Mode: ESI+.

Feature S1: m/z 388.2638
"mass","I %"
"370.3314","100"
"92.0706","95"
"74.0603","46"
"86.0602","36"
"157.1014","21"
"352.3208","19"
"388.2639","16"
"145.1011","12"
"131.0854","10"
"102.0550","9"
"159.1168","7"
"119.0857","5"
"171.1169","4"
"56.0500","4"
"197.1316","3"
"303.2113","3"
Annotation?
Ion formula C27H34NO+; adduct and structure open. This scan alone may not settle the call. Some main peaks are unassigned, so the spectrum may be mixed. RT 446 s.

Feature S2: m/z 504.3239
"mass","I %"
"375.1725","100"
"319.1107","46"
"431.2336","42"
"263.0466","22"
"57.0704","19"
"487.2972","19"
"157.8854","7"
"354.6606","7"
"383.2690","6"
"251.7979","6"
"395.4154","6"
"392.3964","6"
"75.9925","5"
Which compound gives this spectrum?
Main product ions: 431.2336 C25H36O4P+, 375.1725 C21H28O4P+. Tentatively CC(C)(C)c1cc2c(c(C(C)(C)C)c1)OP(=O)(O)Oc1c(cc(C(C)(C)C)cc1C(C)(C)C)C2 (C29H43O4P, [M+NH4]+). (p = 0.62). RT 438 s.
Chance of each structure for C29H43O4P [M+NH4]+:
- CC(C)(C)c1cc2c(c(C(C)(C)C)c1)OP(=O)(O)Oc1c(cc(C(C)(C)C)cc1C(C)(C)C)C2 (62%)
- not listed (38%)

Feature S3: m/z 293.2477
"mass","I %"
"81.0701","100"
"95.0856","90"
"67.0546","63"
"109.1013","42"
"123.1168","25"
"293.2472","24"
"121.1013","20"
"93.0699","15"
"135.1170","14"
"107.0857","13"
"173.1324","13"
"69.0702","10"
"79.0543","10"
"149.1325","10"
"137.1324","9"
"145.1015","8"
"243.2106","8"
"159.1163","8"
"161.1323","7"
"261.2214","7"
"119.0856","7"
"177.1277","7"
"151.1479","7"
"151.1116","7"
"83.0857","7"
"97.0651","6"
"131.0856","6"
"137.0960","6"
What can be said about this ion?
Fragments: 123.1168 C9H15+, 121.1013 C9H13+, 109.1013 C8H13+, 95.0856 C7H11+, 81.0701 C6H9+, 67.0546 C5H7+. A weak lead: FA 18:3 methyl ester, C19H32O2, [M+H]+. (p = 0.59). RT 444 s.

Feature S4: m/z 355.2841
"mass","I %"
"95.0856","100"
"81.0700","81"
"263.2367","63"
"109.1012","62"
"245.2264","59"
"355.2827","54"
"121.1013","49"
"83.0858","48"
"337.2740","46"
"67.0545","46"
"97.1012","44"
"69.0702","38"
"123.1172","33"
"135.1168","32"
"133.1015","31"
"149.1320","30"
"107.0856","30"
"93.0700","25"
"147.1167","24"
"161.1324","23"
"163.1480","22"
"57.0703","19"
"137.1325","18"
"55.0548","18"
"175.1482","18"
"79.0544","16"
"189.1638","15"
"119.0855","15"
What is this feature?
Main product ions: 263.2367 C18H31O+, 245.2264 C18H29+, 121.1013 C9H13+, 109.1012 C8H13+, 95.0856 C7H11+, 81.0700 C6H9+. Ion C21H39O4+, likely [M+H]+ of C21H38O4; structure open. (p = 0.97). RT 441 s.

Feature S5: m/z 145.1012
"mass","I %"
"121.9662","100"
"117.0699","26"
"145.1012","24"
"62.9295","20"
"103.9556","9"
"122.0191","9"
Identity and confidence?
Ion formula C11H13+; adduct and structure open. This scan alone may not settle the call. Some main peaks are unassigned, so the spectrum may be mixed. RT 444 s.

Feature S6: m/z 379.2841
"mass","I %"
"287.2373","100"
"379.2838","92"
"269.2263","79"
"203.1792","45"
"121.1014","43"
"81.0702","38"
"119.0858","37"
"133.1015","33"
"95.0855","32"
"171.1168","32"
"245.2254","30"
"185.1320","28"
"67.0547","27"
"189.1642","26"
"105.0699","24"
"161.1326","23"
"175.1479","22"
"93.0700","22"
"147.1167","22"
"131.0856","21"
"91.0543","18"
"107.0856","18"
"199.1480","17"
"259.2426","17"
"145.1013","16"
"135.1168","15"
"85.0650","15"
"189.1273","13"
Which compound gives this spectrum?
Ion C23H39O4+, likely [M+H]+ of C23H38O4; structure open. Class: Glycerolipids. (p = 0.99). RT 440 s.

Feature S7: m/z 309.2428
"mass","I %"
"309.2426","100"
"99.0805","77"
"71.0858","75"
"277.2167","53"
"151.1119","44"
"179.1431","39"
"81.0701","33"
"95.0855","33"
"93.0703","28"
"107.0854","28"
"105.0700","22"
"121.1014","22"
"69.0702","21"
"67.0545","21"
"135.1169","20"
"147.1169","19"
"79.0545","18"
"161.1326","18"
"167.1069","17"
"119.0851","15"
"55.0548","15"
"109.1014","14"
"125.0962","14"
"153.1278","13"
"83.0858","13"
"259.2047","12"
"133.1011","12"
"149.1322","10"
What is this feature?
A weak lead: FA 18:3;O methyl ester, C19H32O3, [M+H]+. (p = 0.63). RT 453 s.

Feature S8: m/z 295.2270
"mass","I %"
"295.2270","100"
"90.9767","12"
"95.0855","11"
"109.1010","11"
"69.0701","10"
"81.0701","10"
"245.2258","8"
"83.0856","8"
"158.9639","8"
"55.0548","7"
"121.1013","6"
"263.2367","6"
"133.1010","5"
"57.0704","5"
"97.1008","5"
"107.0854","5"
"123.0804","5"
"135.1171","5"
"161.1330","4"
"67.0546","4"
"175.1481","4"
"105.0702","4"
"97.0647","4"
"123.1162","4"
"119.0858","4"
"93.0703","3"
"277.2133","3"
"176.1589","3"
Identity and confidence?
Assigned ions: 109.1010 C8H13+, 95.0855 C7H11+, 81.0701 C6H9+, 69.0701 C5H9+. Ion formula C18H31O3+; adduct and structure open. (p = 0.98). RT 451 s.

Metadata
Source given for the study: environmental samples
MS platform: Q Exactive
Method: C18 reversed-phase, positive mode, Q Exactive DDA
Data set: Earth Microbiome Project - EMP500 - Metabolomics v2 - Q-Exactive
